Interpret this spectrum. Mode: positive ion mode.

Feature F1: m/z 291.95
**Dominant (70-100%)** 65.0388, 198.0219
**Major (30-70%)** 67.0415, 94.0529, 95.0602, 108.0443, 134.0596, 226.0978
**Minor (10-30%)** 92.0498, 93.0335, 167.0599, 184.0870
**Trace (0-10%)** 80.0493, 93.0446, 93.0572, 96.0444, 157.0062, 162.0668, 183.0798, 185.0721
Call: Small ions: 80.0493 C5H6N+, 65.0388 C5H5+. No formula scored well. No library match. RT 4.9 min.

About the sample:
Organism or sample type: Homo sapiens
Mass spectrometer: Q Exactive
Clinical group: resistant hypertension patients
Method: pHILIC, Q Exactive, positive mode MS/MS
Extract: chloroform/methanol/water (1:3:1)
Material: urine
Smoking: NonSmoker
Study: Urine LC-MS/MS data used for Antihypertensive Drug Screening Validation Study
